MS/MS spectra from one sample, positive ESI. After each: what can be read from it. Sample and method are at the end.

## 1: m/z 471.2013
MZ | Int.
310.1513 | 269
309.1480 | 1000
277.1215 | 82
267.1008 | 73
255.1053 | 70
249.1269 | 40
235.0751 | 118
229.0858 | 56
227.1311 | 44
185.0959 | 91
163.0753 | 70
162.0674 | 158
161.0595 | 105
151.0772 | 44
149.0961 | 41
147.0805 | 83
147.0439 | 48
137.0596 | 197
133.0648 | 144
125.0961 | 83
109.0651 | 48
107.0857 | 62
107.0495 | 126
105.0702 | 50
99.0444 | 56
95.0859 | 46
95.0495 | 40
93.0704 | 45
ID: Tentative composition C26H31O8+. Elutes at 218 s.
Peak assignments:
m/z 93.0704 C7H9+
m/z 95.0495 C6H7O+
m/z 95.0859 C7H11+
m/z 99.0444 C5H7O2+
m/z 105.0702 C8H9+
m/z 107.0495 C7H7O+
m/z 107.0857 C8H11+
m/z 109.0651 C7H9O+
m/z 133.0648 C9H9O+
m/z 137.0596 C8H9O2+
m/z 147.0439 C9H7O2+
m/z 147.0805 C10H11O+
m/z 161.0595 C10H9O2+
m/z 162.0674 C10H10O2+•
m/z 163.0753 C10H11O2+
m/z 185.0959 C13H13O+
m/z 229.0858 C14H13O3+
m/z 235.0751 C16H11O2+
m/z 249.1269 C18H17O+
m/z 267.1008 C17H15O3+
m/z 277.1215 C19H17O2+ (C7H14O6 lost)
m/z 309.1480 C20H21O3+ (C6H10O5 lost)

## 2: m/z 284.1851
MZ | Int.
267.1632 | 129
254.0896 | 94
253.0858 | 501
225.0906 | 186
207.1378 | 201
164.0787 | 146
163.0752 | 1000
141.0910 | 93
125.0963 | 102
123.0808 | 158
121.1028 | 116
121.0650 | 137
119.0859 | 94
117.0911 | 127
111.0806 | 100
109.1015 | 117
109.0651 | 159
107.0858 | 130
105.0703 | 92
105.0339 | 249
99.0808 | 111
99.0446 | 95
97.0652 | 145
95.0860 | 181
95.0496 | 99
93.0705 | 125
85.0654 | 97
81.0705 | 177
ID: Tentative composition C15H26NO4+. Elutes at 227 s.
Peak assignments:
m/z 81.0705 C6H9+
m/z 85.0654 C5H9O+ (C10H17NO3 lost)
m/z 93.0705 C7H9+ (C8H17NO4 lost)
m/z 95.0496 C6H7O+ (C9H19NO3 lost)
m/z 95.0860 C7H11+ (C8H15NO4 lost)
m/z 97.0652 C6H9O+ (C9H17NO3 lost)
m/z 99.0446 C5H7O2+ (C10H19NO2 lost)
m/z 99.0808 C6H11O+ (C9H15NO3 lost)
m/z 105.0339 C7H5O+ (C8H21NO3 lost)
m/z 105.0703 C8H9+ (C7H17NO4 lost)
m/z 107.0858 C8H11+ (C7H15NO4 lost)
m/z 109.0651 C7H9O+ (C8H17NO3 lost)
m/z 109.1015 C8H13+ (C7H13NO4 lost)
m/z 111.0806 C7H11O+ (C8H15NO3 lost)
m/z 117.0911 C6H13O2+ (C9H13NO2 lost)
m/z 119.0859 C9H11+ (C6H15NO4 lost)
m/z 121.0650 C8H9O+ (C7H17NO3 lost)
m/z 141.0910 C8H13O2+ (C7H13NO2 lost)
m/z 207.1378 C13H19O2+ (C2H7NO2 lost)

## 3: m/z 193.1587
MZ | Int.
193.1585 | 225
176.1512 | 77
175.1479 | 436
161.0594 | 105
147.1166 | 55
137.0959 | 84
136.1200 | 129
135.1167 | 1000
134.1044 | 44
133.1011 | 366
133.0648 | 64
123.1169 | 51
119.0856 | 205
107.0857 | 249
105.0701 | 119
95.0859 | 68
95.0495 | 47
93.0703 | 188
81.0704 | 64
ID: Likely formula C13H20O ([M+H]+, ion C13H21O+). Elutes at 217 s.
Ranked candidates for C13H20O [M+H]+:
Ionone, CC(=O)C=CC1C(C)=CCCC1(C)C 0.10
1-(3-methyl-6-prop-1-en-2-ylcyclohex-2-en-1-yl)propan-2-one, C=C(C)C1CCC(C)=CC1CC(C)=O 0.05
pseudoionone, CC(=O)C=CC=C(C)CCC=C(C)C 0.04
none of these 0.81
Peak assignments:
m/z 81.0704 C6H9+ (C7H12O lost)
m/z 93.0703 C7H9+ (C6H12O lost)
m/z 95.0495 C6H7O+ (C7H14 lost)
m/z 95.0859 C7H11+ (C6H10O lost)
m/z 105.0701 C8H9+ (C5H12O lost)
m/z 107.0857 C8H11+ (C5H10O lost)
m/z 119.0856 C9H11+ (C4H10O lost)
m/z 123.1169 C9H15+ (C4H6O lost)
m/z 133.1011 C10H13+ (C3H8O lost)
m/z 135.1167 C10H15+ (C3H6O lost)
m/z 137.0959 C9H13O+ (C4H8 lost)
m/z 147.1166 C11H15+ (C2H6O lost)
m/z 175.1479 C13H19+ (H2O lost)
m/z 193.1585 C13H21O+ (precursor)

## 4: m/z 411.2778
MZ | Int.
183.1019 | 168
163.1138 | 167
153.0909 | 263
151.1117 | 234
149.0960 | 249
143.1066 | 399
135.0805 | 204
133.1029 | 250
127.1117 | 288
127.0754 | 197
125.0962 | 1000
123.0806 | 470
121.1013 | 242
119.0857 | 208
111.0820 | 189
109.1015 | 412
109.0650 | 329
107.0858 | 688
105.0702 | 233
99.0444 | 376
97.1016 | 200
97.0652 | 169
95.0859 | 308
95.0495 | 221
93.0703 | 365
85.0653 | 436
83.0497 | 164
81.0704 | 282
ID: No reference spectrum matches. No formula scored well. By mass alone: 151.1117 C10H15O+, 143.1066 C8H15O2+, 127.1117 C8H15O+, 127.0754 C7H11O2+, 119.0857 C9H11+, 109.1015 C8H13+, 109.0650 C7H9O+, 107.0858 C8H11+, 105.0702 C8H9+, 99.0444 C5H7O2+, 97.1016 C7H13+, 97.0652 C6H9O+, 95.0859 C7H11+, 95.0495 C6H7O+, 93.0703 C7H9+, 85.0653 C5H9O+, 83.0497 C5H7O+, 81.0704 C6H9+. Elutes at 222 s.

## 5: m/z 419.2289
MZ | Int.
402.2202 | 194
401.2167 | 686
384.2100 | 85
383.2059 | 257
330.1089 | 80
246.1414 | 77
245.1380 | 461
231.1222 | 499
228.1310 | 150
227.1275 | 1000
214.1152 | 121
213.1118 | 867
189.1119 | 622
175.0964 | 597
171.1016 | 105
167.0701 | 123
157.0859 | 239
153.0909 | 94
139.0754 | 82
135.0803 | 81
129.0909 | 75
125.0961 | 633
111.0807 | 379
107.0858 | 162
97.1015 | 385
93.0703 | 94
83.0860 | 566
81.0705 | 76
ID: Tentative composition C20H35O9+. Elutes at 228 s.
Peak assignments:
m/z 81.0705 C6H9+
m/z 83.0860 C6H11+
m/z 93.0703 C7H9+
m/z 97.1015 C7H13+
m/z 107.0858 C8H11+
m/z 111.0807 C7H11O+
m/z 129.0909 C7H13O2+
m/z 139.0754 C8H11O2+
m/z 153.0909 C9H13O2+
m/z 157.0859 C8H13O3+
m/z 167.0701 C9H11O3+
m/z 171.1016 C9H15O3+
m/z 175.0964 C8H15O4+
m/z 189.1119 C9H17O4+
m/z 213.1118 C11H17O4+
m/z 227.1275 C12H19O4+ (C8H16O5 lost)
m/z 231.1222 C11H19O5+ (C9H16O4 lost)
m/z 245.1380 C12H21O5+ (C8H14O4 lost)
m/z 383.2059 C20H31O7+ (2 H2O lost)
m/z 401.2167 C20H33O8+ (H2O lost)

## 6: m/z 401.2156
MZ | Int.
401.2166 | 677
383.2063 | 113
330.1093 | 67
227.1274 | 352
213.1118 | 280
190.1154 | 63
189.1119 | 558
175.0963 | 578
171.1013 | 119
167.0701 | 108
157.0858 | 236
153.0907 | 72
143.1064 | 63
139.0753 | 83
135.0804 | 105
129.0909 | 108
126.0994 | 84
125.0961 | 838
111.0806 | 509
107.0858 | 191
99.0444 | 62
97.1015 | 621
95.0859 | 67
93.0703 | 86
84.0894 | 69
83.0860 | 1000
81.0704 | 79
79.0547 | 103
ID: Tentative composition C20H33O8+. Elutes at 225 s.
Peak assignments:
m/z 79.0547 C6H7+
m/z 81.0704 C6H9+
m/z 83.0860 C6H11+
m/z 93.0703 C7H9+
m/z 95.0859 C7H11+
m/z 97.1015 C7H13+
m/z 99.0444 C5H7O2+
m/z 107.0858 C8H11+
m/z 111.0806 C7H11O+
m/z 129.0909 C7H13O2+
m/z 139.0753 C8H11O2+
m/z 143.1064 C8H15O2+
m/z 153.0907 C9H13O2+
m/z 157.0858 C8H13O3+
m/z 167.0701 C9H11O3+
m/z 171.1013 C9H15O3+
m/z 175.0963 C8H15O4+
m/z 189.1119 C9H17O4+
m/z 213.1118 C11H17O4+ (C9H16O4 lost)
m/z 227.1274 C12H19O4+ (C8H14O4 lost)
m/z 383.2063 C20H31O7+ (H2O lost)
m/z 401.2166 C20H33O8+ (precursor)

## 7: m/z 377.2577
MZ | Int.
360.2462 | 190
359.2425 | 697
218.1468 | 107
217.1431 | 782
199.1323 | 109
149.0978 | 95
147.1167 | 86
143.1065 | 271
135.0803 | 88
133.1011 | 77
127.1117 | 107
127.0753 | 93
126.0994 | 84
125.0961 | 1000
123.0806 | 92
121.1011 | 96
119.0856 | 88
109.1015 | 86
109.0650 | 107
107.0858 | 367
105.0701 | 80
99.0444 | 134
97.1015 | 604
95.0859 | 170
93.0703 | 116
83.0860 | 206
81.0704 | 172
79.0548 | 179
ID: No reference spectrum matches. No formula scored well. By mass alone: 147.1167 C11H15+, 143.1065 C8H15O2+, 133.1011 C10H13+, 127.1117 C8H15O+, 127.0753 C7H11O2+, 119.0856 C9H11+, 109.1015 C8H13+, 109.0650 C7H9O+, 107.0858 C8H11+, 105.0701 C8H9+, 99.0444 C5H7O2+, 97.1015 C7H13+, 95.0859 C7H11+, 93.0703 C7H9+, 83.0860 C6H11+, 81.0704 C6H9+, 79.0548 C6H7+. Elutes at 218 s.

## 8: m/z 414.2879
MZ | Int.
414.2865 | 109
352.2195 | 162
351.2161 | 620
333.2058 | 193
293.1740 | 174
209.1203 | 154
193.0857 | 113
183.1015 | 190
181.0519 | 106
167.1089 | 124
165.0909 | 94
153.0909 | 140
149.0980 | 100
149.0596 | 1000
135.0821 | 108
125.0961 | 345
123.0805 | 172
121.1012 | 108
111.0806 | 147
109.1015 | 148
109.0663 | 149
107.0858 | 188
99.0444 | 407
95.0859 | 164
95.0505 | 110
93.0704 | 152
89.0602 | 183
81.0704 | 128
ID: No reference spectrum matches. No formula scored well. By mass alone: 111.0806 C7H11O+, 109.1015 C8H13+, 107.0858 C8H11+, 99.0444 C5H7O2+, 95.0859 C7H11+, 93.0704 C7H9+, 89.0602 C4H9O2+, 81.0704 C6H9+. Possible markers: 89.0602 (polyethylene glycol unit). Elutes at 220 s.

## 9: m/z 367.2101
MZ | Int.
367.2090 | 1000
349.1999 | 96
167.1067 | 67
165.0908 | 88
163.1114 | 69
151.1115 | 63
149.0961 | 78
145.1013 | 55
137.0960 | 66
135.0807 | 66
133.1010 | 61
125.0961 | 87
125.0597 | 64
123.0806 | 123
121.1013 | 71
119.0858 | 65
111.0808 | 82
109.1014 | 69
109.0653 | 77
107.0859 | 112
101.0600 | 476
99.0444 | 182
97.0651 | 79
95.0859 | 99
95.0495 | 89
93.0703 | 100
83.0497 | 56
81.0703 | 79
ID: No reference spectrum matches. Ranked ion formulas (unconfirmed): C20H31O6+ 0.86. If C20H31O6+: assigned ions: 349.1999 C20H29O5+, 167.1067 C10H15O2+, 165.0908 C10H13O2+, 163.1114 C11H15O+, 151.1115 C10H15O+, 145.1013 C11H13+, 137.0960 C9H13O+, 133.1010 C10H13+, 125.0597 C7H9O2+, 119.0858 C9H11+, 111.0808 C7H11O+, 109.1014 C8H13+, 109.0653 C7H9O+, 107.0859 C8H11+, 101.0600 C5H9O2+, 99.0444 C5H7O2+, 97.0651 C6H9O+, 95.0859 C7H11+, 95.0495 C6H7O+, 93.0703 C7H9+, 83.0497 C5H7O+, 81.0703 C6H9+. Precursor loses H2O to 349.1999. Elutes at 219 s.

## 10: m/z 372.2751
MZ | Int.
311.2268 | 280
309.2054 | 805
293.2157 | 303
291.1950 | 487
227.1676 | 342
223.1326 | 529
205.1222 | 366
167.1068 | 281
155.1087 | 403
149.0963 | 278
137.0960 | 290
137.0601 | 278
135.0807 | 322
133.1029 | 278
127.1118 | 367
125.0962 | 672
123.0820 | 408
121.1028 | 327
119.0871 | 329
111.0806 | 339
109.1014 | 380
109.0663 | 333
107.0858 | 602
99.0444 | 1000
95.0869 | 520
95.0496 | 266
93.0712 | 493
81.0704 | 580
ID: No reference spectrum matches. Ranked ion formulas (unconfirmed): C20H38NO5+ 0.18. By mass alone: 137.0960 C9H13O+, 137.0601 C8H9O2+, 127.1118 C8H15O+, 111.0806 C7H11O+, 109.1014 C8H13+, 107.0858 C8H11+, 99.0444 C5H7O2+, 95.0496 C6H7O+, 81.0704 C6H9+. Elutes at 225 s.

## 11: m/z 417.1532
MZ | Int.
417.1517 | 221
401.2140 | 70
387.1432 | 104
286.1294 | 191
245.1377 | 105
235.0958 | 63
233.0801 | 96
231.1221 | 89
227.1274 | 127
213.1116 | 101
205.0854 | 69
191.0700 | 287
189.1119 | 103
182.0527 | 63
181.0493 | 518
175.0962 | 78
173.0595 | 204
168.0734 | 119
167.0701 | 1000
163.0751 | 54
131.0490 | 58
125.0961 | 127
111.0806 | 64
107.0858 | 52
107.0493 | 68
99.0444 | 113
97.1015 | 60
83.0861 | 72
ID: Tentative composition C22H25O8+. A better scan would help confirm this. Elutes at 224 s.
Peak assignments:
m/z 83.0861 C6H11+
m/z 97.1015 C7H13+
m/z 99.0444 C5H7O2+
m/z 107.0493 C7H7O+
m/z 107.0858 C8H11+
m/z 111.0806 C7H11O+
m/z 131.0490 C9H7O+
m/z 163.0751 C10H11O2+
m/z 167.0701 C9H11O3+
m/z 173.0595 C11H9O2+
m/z 175.0962 C8H15O4+
m/z 181.0493 C9H9O4+
m/z 189.1119 C9H17O4+
m/z 191.0700 C11H11O3+
m/z 205.0854 C12H13O3+
m/z 213.1116 C11H17O4+
m/z 227.1274 C12H19O4+ (C10H6O4 lost)
m/z 231.1221 C11H19O5+ (C11H6O3 lost)
m/z 233.0801 C13H13O4+ (C9H12O4 lost)
m/z 235.0958 C13H15O4+ (C9H10O4 lost)
m/z 387.1432 C21H23O7+ (CH2O lost)
m/z 417.1517 C22H25O8+ (precursor)

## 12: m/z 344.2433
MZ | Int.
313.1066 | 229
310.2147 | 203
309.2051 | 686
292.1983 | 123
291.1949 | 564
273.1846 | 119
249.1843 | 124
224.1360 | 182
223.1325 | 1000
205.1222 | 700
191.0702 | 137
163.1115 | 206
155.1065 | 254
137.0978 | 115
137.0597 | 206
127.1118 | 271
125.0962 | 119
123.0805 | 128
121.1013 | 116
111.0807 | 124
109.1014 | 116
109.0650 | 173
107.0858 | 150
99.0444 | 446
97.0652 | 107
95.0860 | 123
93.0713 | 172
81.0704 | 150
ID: Likely formula C18H30O5 ([M+NH4]+, ion C18H34NO5+). Elutes at 220 s.
Peak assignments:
m/z 81.0704 C6H9+
m/z 95.0860 C7H11+
m/z 97.0652 C6H9O+
m/z 99.0444 C5H7O2+
m/z 107.0858 C8H11+
m/z 109.0650 C7H9O+
m/z 109.1014 C8H13+
m/z 111.0807 C7H11O+
m/z 127.1118 C8H15O+
m/z 137.0597 C8H9O2+
m/z 155.1065 C9H15O2+ (C9H19NO3 lost)
m/z 163.1115 C11H15O+ (C7H19NO4 lost)
m/z 249.1843 C16H25O2+ (C2H9NO3 lost)
m/z 273.1846 C18H25O2+ (H9NO3 lost)
m/z 291.1949 C18H27O3+ (2 H2O + NH3 lost)
m/z 309.2051 C18H29O4+ (H2O + NH3 lost)
m/z 310.2147 C18H30O4+•

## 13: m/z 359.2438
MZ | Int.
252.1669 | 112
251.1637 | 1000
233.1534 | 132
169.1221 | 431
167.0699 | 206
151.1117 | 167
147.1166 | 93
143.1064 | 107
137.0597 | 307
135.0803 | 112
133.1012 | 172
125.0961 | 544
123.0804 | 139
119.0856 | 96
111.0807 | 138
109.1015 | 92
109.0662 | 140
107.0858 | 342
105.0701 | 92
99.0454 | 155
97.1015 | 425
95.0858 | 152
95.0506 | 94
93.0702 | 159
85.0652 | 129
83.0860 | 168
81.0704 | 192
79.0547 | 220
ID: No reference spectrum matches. Ranked ion formulas (unconfirmed): C20H31N4O2+ 0.15; C19H35O6+ 0.09. By mass alone: 151.1117 C10H15O+, 147.1166 C11H15+, 143.1064 C8H15O2+, 133.1012 C10H13+, 119.0856 C9H11+, 111.0807 C7H11O+, 109.1015 C8H13+, 107.0858 C8H11+, 105.0701 C8H9+, 97.1015 C7H13+, 95.0858 C7H11+, 93.0702 C7H9+, 85.0652 C5H9O+, 83.0860 C6H11+, 81.0704 C6H9+, 79.0547 C6H7+. Elutes at 219 s.

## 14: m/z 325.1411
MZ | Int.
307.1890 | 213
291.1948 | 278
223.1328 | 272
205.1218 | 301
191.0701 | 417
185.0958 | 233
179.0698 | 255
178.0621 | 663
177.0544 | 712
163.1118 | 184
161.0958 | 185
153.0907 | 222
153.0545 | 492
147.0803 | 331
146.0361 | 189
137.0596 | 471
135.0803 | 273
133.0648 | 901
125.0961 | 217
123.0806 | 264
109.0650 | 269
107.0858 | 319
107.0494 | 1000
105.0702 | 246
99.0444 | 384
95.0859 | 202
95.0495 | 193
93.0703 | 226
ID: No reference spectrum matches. Ranked ion formulas (unconfirmed): C13H26O7P+ 0.58. Top candidate: [M+H]+ of C13H25O7P. If C13H26O7P+: main product ions: 223.1328 C13H19O3+, 191.0701 C11H11O3+, 179.0698 C10H11O3+, 177.0544 C10H9O3+, 163.1118 C11H15O+, 161.0958 C11H13O+, 153.0907 C9H13O2+, 153.0545 C8H9O3+, 147.0803 C10H11O+, 137.0596 C8H9O2+, 133.0648 C9H9O+, 109.0650 C7H9O+, 107.0858 C8H11+, 107.0494 C7H7O+, 105.0702 C8H9+, 99.0444 C5H7O2+, 95.0859 C7H11+, 95.0495 C6H7O+, 93.0703 C7H9+. Elutes at 223 s.

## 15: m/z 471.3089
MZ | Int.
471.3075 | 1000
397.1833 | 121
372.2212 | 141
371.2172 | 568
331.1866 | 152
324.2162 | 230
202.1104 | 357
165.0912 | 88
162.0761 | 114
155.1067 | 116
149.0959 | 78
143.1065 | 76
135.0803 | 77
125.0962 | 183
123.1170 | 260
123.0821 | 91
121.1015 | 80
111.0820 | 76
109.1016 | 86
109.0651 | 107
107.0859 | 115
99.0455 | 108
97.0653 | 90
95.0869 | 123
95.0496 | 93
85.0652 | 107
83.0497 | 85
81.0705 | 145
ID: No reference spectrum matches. No formula scored well. By mass alone: 155.1067 C9H15O2+, 143.1065 C8H15O2+, 123.1170 C9H15+, 109.1016 C8H13+, 109.0651 C7H9O+, 107.0859 C8H11+, 97.0653 C6H9O+, 95.0496 C6H7O+, 85.0652 C5H9O+, 83.0497 C5H7O+, 81.0705 C6H9+. Elutes at 224 s.

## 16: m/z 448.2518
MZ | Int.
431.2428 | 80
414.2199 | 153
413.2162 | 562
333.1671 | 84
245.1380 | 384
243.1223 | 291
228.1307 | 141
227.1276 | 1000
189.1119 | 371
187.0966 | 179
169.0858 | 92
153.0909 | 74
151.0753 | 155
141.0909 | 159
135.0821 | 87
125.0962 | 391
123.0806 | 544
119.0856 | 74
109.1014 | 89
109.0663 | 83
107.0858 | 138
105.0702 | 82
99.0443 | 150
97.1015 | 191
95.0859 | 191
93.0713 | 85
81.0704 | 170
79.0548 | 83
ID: Tentative composition C21H38NO9+. Elutes at 227 s.
Peak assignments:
m/z 79.0548 C6H7+
m/z 81.0704 C6H9+
m/z 95.0859 C7H11+
m/z 97.1015 C7H13+
m/z 99.0443 C5H7O2+
m/z 105.0702 C8H9+
m/z 107.0858 C8H11+
m/z 109.1014 C8H13+
m/z 119.0856 C9H11+
m/z 141.0909 C8H13O2+
m/z 151.0753 C9H11O2+
m/z 153.0909 C9H13O2+
m/z 169.0858 C9H13O3+
m/z 187.0966 C9H15O4+
m/z 189.1119 C9H17O4+
m/z 227.1276 C12H19O4+
m/z 243.1223 C12H19O5+
m/z 245.1380 C12H21O5+
m/z 413.2162 C21H33O8+ (H2O + NH3 lost)

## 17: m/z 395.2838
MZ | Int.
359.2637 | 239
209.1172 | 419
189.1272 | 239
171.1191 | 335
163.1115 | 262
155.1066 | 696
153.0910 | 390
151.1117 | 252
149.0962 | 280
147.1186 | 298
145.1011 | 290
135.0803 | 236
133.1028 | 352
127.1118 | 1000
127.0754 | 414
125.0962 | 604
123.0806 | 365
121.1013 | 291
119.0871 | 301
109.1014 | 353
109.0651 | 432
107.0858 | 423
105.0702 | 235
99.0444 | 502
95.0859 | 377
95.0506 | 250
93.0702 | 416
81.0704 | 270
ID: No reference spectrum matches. No formula scored well. Precursor loses 2 H2O to 359.2637. By mass alone: 155.1066 C9H15O2+, 151.1117 C10H15O+, 145.1011 C11H13+, 127.1118 C8H15O+, 127.0754 C7H11O2+, 109.1014 C8H13+, 109.0651 C7H9O+, 107.0858 C8H11+, 105.0702 C8H9+, 99.0444 C5H7O2+, 95.0859 C7H11+, 93.0702 C7H9+, 81.0704 C6H9+. Elutes at 227 s.

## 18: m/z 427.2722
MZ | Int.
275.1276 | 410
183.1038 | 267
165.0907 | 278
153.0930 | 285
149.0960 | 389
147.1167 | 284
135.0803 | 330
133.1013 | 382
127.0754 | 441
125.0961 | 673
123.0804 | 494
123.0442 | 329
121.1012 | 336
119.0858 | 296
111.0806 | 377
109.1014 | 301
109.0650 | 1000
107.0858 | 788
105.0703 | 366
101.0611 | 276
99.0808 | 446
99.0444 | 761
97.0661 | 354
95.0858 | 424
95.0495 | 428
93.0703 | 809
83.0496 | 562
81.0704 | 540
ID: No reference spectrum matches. No formula scored well. By mass alone: 147.1167 C11H15+, 133.1013 C10H13+, 127.0754 C7H11O2+, 123.0442 C7H7O2+, 119.0858 C9H11+, 111.0806 C7H11O+, 109.1014 C8H13+, 109.0650 C7H9O+, 107.0858 C8H11+, 105.0703 C8H9+, 99.0808 C6H11O+, 99.0444 C5H7O2+, 95.0858 C7H11+, 95.0495 C6H7O+, 93.0703 C7H9+, 83.0496 C5H7O+, 81.0704 C6H9+. Elutes at 223 s.

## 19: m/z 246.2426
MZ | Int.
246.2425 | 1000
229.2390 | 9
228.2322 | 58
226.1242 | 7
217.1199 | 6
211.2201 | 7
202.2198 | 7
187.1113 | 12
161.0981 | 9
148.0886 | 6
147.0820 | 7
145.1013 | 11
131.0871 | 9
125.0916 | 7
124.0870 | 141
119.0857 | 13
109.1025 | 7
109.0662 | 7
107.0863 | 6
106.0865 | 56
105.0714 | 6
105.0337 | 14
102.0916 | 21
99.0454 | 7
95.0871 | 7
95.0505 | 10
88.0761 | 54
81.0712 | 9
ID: The ion is C14H32NO2+. Elutes at 224 s.
Peak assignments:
m/z 107.0863 C8H11+ (C6H21NO2 lost)
m/z 228.2322 C14H30NO+ (H2O lost)
m/z 246.2425 C14H32NO2+ (precursor)

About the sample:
Species named by the depositors: Bike
Acquired on: Q Exactive
Study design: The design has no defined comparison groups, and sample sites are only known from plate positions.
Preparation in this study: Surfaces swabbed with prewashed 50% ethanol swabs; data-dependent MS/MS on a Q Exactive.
Material: swab of bike, helmet or lock surface
Setting: bike and helmet surfaces
Extract: 50% ethanol swab
Dataset: Wide MS Course Human Habitat Group 1
